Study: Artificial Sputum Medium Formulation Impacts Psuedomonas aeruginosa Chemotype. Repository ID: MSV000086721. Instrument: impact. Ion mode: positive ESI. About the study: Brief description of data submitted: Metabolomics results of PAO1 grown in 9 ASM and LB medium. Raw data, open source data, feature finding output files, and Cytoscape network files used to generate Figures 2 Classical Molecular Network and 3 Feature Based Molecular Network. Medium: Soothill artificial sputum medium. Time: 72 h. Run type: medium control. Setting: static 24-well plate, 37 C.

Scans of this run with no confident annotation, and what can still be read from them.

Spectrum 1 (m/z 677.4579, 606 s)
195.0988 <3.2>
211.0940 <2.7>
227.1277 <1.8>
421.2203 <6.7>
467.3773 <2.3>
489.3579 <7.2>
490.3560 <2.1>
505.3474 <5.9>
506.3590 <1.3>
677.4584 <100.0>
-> Tentative composition C37H66NaO9+.
Peaks: 677.4584 precursor; 489.3579 C30H49O5+; 421.2203 C21H34NaO7+; 227.1277 C12H19O4+; 211.0940 C9H16NaO4+; 195.0988 C9H16NaO3+

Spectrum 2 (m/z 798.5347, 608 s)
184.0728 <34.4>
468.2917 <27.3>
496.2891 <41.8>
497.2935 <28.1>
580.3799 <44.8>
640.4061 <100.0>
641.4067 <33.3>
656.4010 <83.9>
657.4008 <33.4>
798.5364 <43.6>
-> Formula: undetermined. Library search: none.

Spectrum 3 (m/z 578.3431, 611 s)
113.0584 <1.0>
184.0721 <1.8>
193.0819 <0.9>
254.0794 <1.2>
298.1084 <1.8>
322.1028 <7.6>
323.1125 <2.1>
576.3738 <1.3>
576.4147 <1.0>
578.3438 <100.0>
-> Tentative composition C33H49NNaO6+. This scan alone may not settle the call.

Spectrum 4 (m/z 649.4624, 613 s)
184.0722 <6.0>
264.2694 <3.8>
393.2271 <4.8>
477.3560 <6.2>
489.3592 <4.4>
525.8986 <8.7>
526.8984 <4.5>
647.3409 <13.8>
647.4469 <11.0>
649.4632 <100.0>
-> Formula: undetermined. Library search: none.

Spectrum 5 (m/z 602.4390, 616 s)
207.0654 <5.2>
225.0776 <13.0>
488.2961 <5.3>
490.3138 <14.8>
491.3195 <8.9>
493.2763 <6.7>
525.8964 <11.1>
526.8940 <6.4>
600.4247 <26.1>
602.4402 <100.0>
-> Tentative composition C34H61NNaO6+. This scan alone may not settle the call.

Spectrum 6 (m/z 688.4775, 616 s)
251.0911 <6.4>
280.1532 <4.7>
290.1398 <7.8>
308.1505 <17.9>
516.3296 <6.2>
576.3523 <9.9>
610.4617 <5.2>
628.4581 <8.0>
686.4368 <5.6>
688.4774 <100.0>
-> Mass differences fit C2H4O2 to 628.4581. Formula: undetermined. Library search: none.

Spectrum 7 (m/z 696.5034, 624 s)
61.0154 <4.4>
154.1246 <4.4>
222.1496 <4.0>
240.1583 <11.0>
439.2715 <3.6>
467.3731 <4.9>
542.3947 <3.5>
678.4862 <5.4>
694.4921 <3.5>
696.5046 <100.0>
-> Tentative composition C39H70NO9+. This scan alone may not settle the call.

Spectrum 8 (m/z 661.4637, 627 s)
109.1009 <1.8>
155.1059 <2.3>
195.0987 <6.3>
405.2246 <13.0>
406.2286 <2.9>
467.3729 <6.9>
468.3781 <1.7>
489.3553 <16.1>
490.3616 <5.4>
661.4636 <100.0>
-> Tentative composition C37H66NaO8+.
Peaks: 661.4636 precursor; 405.2246 C21H34NaO6+; 195.0987 C9H16NaO3+; 155.1059 C9H15O2+; 109.1009 C8H13+

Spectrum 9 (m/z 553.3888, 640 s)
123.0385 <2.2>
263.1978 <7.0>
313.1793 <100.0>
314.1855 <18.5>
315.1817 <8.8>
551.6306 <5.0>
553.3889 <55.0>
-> Likely formula C30H58O5S ([M+Na]+, ion C30H58NaO5S+). Confidence 0.70.
Peaks: 553.3889 precursor; 313.1793 C15H30NaO3S+; 263.1978 C15H28NaO2+
Chance of each structure for C30H58O5S [M+Na]+: Didodecyl 3,3'-sulphinylbispropionate, CCCCCCCCCCCCOC(=O)CC[S+]([O-])CCC(=O)OCCCCCCCCCCCC 0.37; other 0.63

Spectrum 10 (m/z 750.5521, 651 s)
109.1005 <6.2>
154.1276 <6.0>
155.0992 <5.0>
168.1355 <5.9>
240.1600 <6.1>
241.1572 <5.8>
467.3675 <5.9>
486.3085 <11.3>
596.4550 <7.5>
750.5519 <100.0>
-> Fragments with one fitting formula: 109.1005 C8H13+. Formula: undetermined. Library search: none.

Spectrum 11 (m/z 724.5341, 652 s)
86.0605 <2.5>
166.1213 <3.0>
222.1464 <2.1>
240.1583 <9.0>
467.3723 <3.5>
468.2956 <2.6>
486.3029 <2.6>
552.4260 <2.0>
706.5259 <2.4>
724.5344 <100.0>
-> Mass differences fit H2O to 706.5259. Fragments with one fitting formula: 86.0605 C4H8NO+. Formula: undetermined. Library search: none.

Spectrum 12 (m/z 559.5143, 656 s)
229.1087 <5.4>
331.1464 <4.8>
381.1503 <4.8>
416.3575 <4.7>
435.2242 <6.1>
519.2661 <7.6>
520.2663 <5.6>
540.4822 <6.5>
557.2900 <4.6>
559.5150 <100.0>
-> Tentative composition C34H68N2NaO2+. Another ion of the same compound would help confirm this.

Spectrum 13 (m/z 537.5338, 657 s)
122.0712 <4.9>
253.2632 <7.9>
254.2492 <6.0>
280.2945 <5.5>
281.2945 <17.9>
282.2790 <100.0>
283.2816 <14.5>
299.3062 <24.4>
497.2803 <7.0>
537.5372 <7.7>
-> [M+H]+ of C34H68N2O2; a weak lead is N-[2-(hexadecanoylamino)ethyl]hexadecanamide, CCCCCCCCCCCCCCCC(=O)NCCNC(=O)CCCCCCCCCCCCCCC or something close to it. Class: Fatty Acyls. Confidence 0.69.
Peaks: 537.5372 precursor; 299.3062 C18H39N2O+; 282.2790 C18H36NO+; 281.2945 C18H37N2+; 254.2492 C16H32NO+; 253.2632 C16H33N2+
Chance of each structure for C34H68N2O2 [M+H]+: N-[2-(hexadecanoylamino)ethyl]hexadecanamide, CCCCCCCCCCCCCCCC(=O)NCCNC(=O)CCCCCCCCCCCCCCC 0.69; other 0.31

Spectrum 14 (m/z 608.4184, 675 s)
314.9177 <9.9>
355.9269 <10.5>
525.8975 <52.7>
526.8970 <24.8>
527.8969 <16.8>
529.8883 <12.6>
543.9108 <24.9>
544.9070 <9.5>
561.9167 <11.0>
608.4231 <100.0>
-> Tentative composition C36H60NNaO3P+. Another ion of the same compound would help confirm this. Some main peaks are unassigned, so the spectrum may be mixed.

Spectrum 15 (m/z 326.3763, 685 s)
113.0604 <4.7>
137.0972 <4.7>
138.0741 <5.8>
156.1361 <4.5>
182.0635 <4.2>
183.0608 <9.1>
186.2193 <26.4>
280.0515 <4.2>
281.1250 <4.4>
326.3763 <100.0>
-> Ion formula C22H48N+; adduct and structure open. This scan alone may not settle the call.
